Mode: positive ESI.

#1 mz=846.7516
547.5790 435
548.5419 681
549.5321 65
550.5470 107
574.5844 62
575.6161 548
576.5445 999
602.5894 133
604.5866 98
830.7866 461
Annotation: Ion formula probably C53H100NO6+. A better scan would help confirm this. Estimated probability 0.84. It comes off at 4183 s.
Annotated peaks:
- m/z 547.5790 C38H75O+
- m/z 548.5419 C36H70NO2+

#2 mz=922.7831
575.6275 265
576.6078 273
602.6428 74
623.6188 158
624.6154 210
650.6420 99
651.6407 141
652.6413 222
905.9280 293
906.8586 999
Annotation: Ion formula probably C59H104NO6+. Some main peaks are unassigned, so the spectrum may be mixed. It comes off at 4186 s.

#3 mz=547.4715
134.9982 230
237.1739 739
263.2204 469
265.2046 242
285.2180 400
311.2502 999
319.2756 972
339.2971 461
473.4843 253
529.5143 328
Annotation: Composition C35H63O4+; not identified further. A better scan would help confirm this. It comes off at 4191 s.

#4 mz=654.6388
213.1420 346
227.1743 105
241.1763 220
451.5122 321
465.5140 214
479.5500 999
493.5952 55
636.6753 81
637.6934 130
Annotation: Reads as inorganic or metal-containing ion. Estimated probability 0.65. It comes off at 4193 s.

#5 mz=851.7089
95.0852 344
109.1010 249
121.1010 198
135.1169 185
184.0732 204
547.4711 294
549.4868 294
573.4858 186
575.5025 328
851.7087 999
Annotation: Low-mass fragments fit 135.1169 C10H15+, 121.1010 C9H13+, 109.1010 C8H13+, 95.0852 C7H11+. No confident formula. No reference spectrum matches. It comes off at 4193 s.

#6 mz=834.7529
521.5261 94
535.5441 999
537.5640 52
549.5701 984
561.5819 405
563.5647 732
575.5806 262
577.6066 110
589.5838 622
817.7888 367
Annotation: Ion formula probably C52H100NO6+. It comes off at 4204 s.

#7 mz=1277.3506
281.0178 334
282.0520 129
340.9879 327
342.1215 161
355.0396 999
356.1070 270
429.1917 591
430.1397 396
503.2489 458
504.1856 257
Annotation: Reads as siloxane background ion. A better scan would help confirm this. Estimated probability 0.93. It comes off at 4204 s.

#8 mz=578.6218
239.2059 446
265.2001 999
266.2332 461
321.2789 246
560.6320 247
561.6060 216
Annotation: Composition C39H80NO+; not identified further. A better scan would help confirm this. It comes off at 4206 s.

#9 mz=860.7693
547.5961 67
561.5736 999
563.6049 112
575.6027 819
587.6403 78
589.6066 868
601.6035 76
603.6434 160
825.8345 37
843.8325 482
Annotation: Ion formula probably C54H102NO6+. A better scan would help confirm this. It comes off at 4208 s.

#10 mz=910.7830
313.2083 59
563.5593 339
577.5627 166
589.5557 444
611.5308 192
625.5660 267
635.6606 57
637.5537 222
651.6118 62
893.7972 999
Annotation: Ion formula probably C58H104NO6+. It comes off at 4209 s.

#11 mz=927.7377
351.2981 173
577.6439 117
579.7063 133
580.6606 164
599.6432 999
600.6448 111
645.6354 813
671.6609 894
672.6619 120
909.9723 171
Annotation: Composition C59H100NaO6+; not identified further. A better scan would help confirm this. It comes off at 4210 s.

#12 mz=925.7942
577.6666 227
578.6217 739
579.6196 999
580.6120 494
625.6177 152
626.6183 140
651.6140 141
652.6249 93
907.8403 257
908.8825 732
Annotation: Ion formula probably C58H105N2O6+. This ion alone may not settle the call. Estimated probability 0.63. It comes off at 4211 s.
Annotated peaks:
- m/z 578.6217 C39H80NO+
- m/z 579.6196 C38H79N2O+
- m/z 652.6249 C41H82NO4+

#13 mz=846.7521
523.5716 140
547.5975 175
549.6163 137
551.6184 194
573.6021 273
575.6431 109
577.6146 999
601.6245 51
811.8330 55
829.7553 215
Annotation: Ion formula probably C53H100NO6+. It comes off at 4215 s.

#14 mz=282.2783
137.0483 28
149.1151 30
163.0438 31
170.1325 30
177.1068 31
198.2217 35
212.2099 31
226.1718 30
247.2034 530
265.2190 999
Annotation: Ion formula probably C18H36NO+. Some main peaks are unassigned, so the spectrum may be mixed. It comes off at 4218 s.

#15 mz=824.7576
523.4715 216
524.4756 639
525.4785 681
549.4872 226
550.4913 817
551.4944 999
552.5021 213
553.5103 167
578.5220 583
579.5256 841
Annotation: No confident formula. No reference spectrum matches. It comes off at 4223 s.

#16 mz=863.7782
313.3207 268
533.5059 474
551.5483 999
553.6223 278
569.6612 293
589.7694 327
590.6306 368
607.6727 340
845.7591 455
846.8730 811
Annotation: Ion formula probably C53H103N2O6+. This ion alone may not settle the call. It comes off at 4226 s.

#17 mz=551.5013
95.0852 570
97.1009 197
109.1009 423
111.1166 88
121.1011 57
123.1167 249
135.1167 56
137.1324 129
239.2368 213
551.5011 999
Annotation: Ion formula probably C35H67O4+. A better scan would help confirm this. Estimated probability 0.81. It comes off at 4226 s.
Annotated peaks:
- m/z 95.0852 C7H11+
- m/z 97.1009 C7H13+
- m/z 109.1009 C8H13+
- m/z 111.1166 C8H15+
- m/z 121.1011 C9H13+
- m/z 123.1167 C9H15+
- m/z 135.1167 C10H15+
- m/z 137.1324 C10H17+
- m/z 239.2368 C16H31O+
- m/z 551.5011 C35H67O4+ (precursor)

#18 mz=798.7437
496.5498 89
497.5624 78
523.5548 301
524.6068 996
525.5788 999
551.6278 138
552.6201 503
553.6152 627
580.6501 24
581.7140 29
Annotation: Ion formula probably C49H98NO6+. What was isolated is the M+2 isotope of that ion. It comes off at 4227 s.

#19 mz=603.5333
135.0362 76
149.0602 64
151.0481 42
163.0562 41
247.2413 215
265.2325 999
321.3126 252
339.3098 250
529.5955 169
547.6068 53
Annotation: Ion formula probably C39H71O4+. It comes off at 4230 s.

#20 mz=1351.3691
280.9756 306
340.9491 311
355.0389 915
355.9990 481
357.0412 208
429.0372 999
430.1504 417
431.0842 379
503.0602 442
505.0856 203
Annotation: Reads as siloxane background ion. A better scan would help confirm this. Estimated probability 0.93. It comes off at 4231 s.

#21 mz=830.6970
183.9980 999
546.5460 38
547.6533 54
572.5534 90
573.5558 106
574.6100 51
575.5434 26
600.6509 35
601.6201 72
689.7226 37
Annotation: Ion formula probably C48H97NO7P+. A better scan would help confirm this. It comes off at 4232 s.

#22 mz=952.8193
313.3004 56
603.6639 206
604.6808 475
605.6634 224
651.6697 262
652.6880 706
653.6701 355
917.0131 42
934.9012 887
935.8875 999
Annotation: Ion formula probably C61H108NO6+. What was isolated is the M+2 isotope of that ion. It comes off at 4233 s.

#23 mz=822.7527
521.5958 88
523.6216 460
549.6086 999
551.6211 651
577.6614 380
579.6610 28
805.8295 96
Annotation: Composition C51H100NO6+; not identified further. A better scan would help confirm this. It comes off at 4240 s.

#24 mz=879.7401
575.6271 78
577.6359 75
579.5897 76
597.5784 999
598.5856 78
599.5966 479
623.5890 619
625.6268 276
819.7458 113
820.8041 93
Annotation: Ion C55H100NaO6+, likely [M+Na]+ of C55H100O6; structure open. Class: Glycerolipids. A better scan would help confirm this. Estimated probability 0.92. It comes off at 4242 s.
Annotated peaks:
- m/z 597.5784 C38H77O4+
- m/z 599.5966 C38H79O4+
- m/z 819.7458 C52H99O6+ (C3HNa lost)

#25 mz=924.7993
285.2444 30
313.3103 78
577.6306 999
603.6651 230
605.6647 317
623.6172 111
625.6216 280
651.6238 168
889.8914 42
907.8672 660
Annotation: Composition C59H106NO6+; not identified further. A better scan would help confirm this. It comes off at 4244 s.

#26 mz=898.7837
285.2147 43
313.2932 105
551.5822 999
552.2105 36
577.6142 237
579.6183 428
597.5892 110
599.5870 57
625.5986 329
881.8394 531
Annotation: Ion formula probably C57H104NO6+. It comes off at 4245 s.

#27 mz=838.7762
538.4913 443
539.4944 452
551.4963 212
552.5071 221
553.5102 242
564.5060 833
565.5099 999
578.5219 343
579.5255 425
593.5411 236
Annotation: Ion formula probably C52H102NO6+. What was isolated is the M+2 isotope of that ion. It comes off at 4248 s.

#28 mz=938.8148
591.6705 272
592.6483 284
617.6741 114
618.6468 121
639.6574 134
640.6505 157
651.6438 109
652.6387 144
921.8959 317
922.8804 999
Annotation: Ion formula probably C60H108NO6+. A better scan would help confirm this. It comes off at 4250 s.

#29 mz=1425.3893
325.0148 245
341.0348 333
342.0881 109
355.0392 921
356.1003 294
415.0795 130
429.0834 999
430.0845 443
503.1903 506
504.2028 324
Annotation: Reads as siloxane background ion. A better scan would help confirm this. Estimated probability 0.93. It comes off at 4255 s.

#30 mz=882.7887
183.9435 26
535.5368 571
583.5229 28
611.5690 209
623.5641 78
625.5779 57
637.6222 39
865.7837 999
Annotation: Ion formula probably C57H104NO5+. A better scan would help confirm this. Estimated probability 0.75. It comes off at 4256 s.
Annotated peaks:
- m/z 865.7837 C57H103NO4+•

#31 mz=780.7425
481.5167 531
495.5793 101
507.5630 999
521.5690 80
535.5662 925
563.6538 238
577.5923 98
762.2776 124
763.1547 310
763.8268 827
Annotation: Ion formula probably C49H98NO5+. It comes off at 4259 s.

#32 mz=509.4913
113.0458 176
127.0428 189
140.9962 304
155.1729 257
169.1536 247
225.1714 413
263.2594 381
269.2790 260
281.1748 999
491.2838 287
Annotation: No confident formula. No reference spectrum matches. It comes off at 4260 s.

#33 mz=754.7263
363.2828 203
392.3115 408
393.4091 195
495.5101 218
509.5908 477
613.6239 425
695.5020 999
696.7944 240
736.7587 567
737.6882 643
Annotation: Ion formula probably C47H96NO5+. It comes off at 4261 s.

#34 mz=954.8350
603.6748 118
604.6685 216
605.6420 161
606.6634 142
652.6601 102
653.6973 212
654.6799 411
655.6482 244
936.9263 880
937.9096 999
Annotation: Ion formula probably C61H110NO6+. What was isolated is the M+2 isotope of that ion. It comes off at 4265 s.

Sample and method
Organism or sample type: Homo sapiens
MS platform: LTQ Orbitrap Velos
Material: Calu-3 2B4 cells
Treatment: MERS-CoV delta16 mutant infection
Method: lipidomics, positive mode
Time: 3 hours
Title: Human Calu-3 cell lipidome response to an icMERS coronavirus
